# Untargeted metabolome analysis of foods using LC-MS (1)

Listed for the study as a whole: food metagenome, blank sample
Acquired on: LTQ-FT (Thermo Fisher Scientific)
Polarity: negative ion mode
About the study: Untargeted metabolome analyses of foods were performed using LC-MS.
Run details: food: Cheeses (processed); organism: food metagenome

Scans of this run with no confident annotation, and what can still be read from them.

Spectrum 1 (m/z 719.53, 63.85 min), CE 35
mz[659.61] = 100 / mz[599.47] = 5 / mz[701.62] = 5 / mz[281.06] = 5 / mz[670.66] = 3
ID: Ion formula probably C38H76N2O8P-.

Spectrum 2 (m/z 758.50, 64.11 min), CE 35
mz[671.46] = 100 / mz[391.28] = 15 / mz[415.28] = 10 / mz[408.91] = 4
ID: Ion formula probably C40H73NO10P-.

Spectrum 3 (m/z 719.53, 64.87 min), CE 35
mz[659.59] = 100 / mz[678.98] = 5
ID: Ion formula probably C38H76N2O8P-.

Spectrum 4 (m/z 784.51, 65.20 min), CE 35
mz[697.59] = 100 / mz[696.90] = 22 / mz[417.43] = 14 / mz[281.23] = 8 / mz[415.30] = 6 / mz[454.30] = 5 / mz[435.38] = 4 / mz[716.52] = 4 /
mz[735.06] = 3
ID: Ion formula probably C40H76NNaO10P-. Another ion of the same compound would help confirm this.

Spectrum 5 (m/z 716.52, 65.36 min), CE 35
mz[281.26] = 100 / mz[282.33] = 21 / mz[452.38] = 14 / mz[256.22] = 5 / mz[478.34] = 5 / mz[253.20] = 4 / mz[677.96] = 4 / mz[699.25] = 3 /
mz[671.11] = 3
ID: Ion formula probably C39H75NO8P-. This scan alone may not settle the call.

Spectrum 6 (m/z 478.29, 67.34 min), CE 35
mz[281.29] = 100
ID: Ion formula probably C23H45NO7P-. This scan alone may not settle the call.

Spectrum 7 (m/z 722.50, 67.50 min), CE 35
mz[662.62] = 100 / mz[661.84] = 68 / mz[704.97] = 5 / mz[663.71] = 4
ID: Ion formula probably C37H73NO10P-.

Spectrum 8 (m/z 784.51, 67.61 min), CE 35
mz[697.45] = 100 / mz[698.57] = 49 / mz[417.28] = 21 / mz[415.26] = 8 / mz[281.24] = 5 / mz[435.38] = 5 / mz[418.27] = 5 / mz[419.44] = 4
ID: Tentatively the lipid PS 36:3 (C42H76NO10P, [M-H]-). This scan alone may not settle the call. Confidence 0.67.

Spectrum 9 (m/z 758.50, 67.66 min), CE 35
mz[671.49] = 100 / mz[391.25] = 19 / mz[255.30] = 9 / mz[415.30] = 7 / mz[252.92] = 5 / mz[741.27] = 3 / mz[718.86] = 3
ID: Ion formula probably C40H73NO10P-. This scan alone may not settle the call.

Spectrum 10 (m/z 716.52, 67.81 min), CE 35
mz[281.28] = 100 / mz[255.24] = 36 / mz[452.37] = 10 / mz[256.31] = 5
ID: Ion formula probably C39H75NO8P-. Confidence 0.69.

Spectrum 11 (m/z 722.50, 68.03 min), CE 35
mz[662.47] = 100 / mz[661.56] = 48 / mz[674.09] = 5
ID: Ion formula probably C37H73NO10P-. This scan alone may not settle the call.

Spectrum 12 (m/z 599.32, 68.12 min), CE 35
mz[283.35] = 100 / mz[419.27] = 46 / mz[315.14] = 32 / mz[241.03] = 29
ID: Ion formula probably C27H52O12P-. This scan alone may not settle the call. Confidence 0.73.

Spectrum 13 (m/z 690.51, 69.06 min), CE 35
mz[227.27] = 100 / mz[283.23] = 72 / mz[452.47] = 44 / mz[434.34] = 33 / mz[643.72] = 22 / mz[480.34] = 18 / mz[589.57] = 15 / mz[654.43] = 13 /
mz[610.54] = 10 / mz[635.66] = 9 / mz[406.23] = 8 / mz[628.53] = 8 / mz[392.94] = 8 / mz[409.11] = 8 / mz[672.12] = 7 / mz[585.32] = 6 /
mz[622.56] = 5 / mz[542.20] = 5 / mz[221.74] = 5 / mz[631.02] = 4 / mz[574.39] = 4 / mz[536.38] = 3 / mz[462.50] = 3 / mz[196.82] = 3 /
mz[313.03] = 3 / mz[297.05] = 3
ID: Ion formula probably C37H73NO8P-. This scan alone may not settle the call.

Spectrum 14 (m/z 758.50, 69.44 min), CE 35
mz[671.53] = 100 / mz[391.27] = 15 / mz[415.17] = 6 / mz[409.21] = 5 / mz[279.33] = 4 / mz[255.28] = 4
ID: Ion formula probably C40H73NO10P-. This scan alone may not settle the call.

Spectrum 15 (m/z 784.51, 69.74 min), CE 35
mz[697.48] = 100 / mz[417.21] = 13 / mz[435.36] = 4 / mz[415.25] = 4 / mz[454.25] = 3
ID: Ion formula probably C42H75NO10P-.

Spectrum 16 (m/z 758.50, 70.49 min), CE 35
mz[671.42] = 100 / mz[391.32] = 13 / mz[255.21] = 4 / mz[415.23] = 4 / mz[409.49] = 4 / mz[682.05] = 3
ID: Ion formula probably C40H73NO10P-. Confidence 0.69.

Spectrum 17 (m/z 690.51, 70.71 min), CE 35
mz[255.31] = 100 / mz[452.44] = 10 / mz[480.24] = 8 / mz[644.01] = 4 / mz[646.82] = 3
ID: Ion formula probably C37H73NO8P-.

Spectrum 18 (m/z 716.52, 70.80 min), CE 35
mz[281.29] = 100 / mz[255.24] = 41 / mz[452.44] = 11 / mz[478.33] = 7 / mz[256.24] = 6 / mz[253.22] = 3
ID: Ion formula probably C39H75NO8P-.

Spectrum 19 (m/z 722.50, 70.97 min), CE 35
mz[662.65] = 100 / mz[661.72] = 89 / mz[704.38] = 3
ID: Ion formula probably C37H73NO10P-.
